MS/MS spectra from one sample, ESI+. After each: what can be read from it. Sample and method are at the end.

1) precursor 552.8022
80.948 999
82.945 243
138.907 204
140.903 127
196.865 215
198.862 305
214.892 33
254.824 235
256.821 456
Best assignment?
Reads as inorganic or metal-containing ion. Confidence 0.80. Observed at 0.3 min.

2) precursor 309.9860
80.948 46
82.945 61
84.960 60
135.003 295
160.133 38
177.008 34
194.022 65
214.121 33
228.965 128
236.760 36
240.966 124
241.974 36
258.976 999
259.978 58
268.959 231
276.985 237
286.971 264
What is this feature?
Reads as inorganic or metal-containing ion. Confidence 0.80. Observed at 0.4 min.

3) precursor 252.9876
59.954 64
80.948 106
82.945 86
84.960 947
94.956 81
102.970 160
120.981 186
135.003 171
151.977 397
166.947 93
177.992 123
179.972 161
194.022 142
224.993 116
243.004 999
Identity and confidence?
Reads as inorganic or metal-containing ion. Confidence 0.65. Observed at 0.4 min.

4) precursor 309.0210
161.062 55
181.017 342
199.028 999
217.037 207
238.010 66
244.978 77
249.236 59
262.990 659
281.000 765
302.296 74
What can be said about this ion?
Likely calcium adduct ion: CaC11H13N2O4S+. Confidence 0.67. Observed at 3.7 min.

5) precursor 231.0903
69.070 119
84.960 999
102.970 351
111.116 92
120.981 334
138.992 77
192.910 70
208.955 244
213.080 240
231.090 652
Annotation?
Likely calcium adduct ion: CaC9H19O4+. Confidence 0.54. Observed at 3.7 min.

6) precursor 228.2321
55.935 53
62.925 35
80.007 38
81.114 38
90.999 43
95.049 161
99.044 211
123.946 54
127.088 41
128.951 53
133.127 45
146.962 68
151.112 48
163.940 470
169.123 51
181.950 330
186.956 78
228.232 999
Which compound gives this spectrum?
Ion formula probably C14H30NO+. This spectrum alone may not be enough to confirm it. Observed at 3.8 min.

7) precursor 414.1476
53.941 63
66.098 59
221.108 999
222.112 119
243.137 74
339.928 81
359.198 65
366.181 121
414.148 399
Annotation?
Ion C21H24N3O4S+, likely [M+H]+ of C21H23N3O4S; structure open. Observed at 4.5 min.

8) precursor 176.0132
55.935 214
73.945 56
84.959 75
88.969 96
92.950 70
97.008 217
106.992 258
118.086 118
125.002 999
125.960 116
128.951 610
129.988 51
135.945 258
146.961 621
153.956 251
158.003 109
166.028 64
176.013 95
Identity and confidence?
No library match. Formula: undetermined. Mass differences fit H2O to 158.003. Observed at 4.5 min.

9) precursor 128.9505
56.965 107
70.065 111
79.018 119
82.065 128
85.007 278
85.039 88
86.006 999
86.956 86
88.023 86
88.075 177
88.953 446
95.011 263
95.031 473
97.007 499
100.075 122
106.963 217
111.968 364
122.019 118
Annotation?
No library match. Formula: undetermined. Observed at 4.7 min.

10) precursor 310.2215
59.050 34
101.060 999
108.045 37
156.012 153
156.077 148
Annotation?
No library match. Formula candidates: C14H32NO6+ 0.40. Observed at 5.3 min.

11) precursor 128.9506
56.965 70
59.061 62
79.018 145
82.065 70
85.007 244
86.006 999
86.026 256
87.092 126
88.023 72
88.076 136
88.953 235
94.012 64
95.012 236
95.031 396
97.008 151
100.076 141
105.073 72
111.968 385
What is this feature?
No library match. Formula: undetermined. Observed at 5.5 min.

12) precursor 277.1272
105.018 67 C3H5O4+ (loss of C9H16O3)
129.018 128 C5H5O4+ (loss of C7H16O3)
133.049 179 C5H9O4+ (loss of C7H12O3)
157.014 31
157.050 999 C7H9O4+ (loss of C5H12O3)
183.911 36
201.924 32
213.923 379
231.934 52
236.938 36
What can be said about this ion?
Likely Triethyl citrate, CCOC(=O)CC(O)(CC(=O)OCC)C(=O)OCC or a close isomer (C12H20O7, [M+H]+). Confidence 0.72. Observed at 5.6 min.
Candidates for C12H20O7 [M+H]+, with the chance of each: Triethyl citrate, CCOC(=O)CC(O)(CC(=O)OCC)C(=O)OCC 41%; CCOC(=O)C1OC(C)(OCC)OC1C(=O)OCC 4%; other 55%

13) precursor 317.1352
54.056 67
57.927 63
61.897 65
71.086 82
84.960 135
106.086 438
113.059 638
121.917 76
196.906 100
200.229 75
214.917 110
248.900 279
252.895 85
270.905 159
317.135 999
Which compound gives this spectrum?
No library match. Formula: undetermined. Observed at 6.8 min.

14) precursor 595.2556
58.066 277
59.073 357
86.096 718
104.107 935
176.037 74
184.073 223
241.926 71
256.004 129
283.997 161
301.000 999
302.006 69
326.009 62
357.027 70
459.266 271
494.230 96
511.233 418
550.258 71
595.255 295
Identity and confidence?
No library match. Formula: undetermined. Observed at 7.5 min.

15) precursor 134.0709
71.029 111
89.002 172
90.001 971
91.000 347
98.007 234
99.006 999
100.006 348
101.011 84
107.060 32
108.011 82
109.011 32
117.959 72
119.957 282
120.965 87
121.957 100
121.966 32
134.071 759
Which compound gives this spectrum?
Composition C7H8N3+; not identified further. A better scan would help confirm this. Much of the strong signal is not assigned to this ion. Observed at 8.0 min.

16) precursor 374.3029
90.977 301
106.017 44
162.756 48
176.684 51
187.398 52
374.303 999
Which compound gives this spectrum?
Composition C22H41NNaO2+; not identified further. This ion alone may not settle the call. Observed at 9.0 min.

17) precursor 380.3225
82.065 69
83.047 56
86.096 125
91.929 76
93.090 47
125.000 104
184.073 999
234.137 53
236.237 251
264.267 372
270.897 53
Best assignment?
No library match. Formula: undetermined. Observed at 9.3 min.

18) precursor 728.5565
55.055 63 C4H7+
67.055 176 C5H7+
69.070 172 C5H9+
81.070 225 C6H9+
83.086 82 C6H11+
89.059 62
95.086 326 C7H11+
97.101 169 C7H13+
107.085 73 C8H11+
135.117 56 C10H15+
184.073 153 C5H15NO4P+
294.316 182 C20H40N+
337.273 999 C21H37O3+
338.276 74
339.289 372 C21H39O3+
390.274 47
392.293 302
571.801 49
What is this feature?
Ion C41H79NO7P+, likely [M+H]+ of C41H78NO7P; structure open. Class: Glycerophospholipids. Confidence 0.97. Observed at 9.3 min.

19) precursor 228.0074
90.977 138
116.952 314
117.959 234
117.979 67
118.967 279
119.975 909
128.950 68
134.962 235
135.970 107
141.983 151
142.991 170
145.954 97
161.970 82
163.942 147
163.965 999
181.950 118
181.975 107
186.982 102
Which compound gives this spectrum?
Reads as inorganic or metal-containing ion. Confidence 0.80. Observed at 9.4 min.

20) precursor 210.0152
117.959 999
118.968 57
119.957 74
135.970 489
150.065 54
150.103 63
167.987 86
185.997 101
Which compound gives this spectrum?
Reads as inorganic or metal-containing ion. Confidence 0.80. Observed at 9.4 min.

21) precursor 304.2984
57.070 38 C4H9+
80.050 207 C5H6N+
83.922 16
90.977 68
91.929 22
96.918 15
304.299 999 precursor
Annotation?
Likely Cetylpyridinium, CCCCCCCCCCCCCCCC[n+]1ccccc1 or a close isomer (C21H38N, [M]+). Confidence 0.79. Observed at 9.4 min.
Candidates for C21H38N [M]+, with the chance of each: Cetylpyridinium, CCCCCCCCCCCCCCCC[n+]1ccccc1 79%; other 21%

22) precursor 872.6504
57.070 76 C4H9+
69.070 114 C5H9+
79.054 59 C6H7+
81.070 101 C6H9+
86.096 517 C5H12N+
97.101 99 C7H13+
146.982 603 C2H5NaO4P+
184.073 999
252.809 79
299.765 72
401.050 65
414.458 68
689.581 106
765.736 74
813.569 147
What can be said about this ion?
Ion formula probably C50H92NNaO7P+. This ion alone may not settle the call. Confidence 0.58. Observed at 9.5 min.

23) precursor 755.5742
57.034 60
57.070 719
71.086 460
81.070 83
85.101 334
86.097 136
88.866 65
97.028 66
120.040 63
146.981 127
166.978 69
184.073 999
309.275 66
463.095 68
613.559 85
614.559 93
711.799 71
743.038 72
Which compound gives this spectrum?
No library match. Formula: undetermined. Observed at 9.7 min.

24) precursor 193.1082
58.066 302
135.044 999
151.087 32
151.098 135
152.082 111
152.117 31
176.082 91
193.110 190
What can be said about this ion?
Ion formula probably C9H13N4O+. This ion alone may not settle the call. Observed at 9.9 min.

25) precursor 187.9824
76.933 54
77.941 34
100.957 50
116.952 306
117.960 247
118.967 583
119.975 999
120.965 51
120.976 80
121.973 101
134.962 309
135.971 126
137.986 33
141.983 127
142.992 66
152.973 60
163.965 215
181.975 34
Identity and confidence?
Reads as inorganic or metal-containing ion. Confidence 0.80. Observed at 10.1 min.

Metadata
Organism or sample type: Homo sapiens
Instrument: Q Exactive
Sample metadata: extract: 80% ethanol; material: serum (NIST SRM 1950); method: Luna 1.6 um C18 Polar; dose: dilution factor 25
Dataset: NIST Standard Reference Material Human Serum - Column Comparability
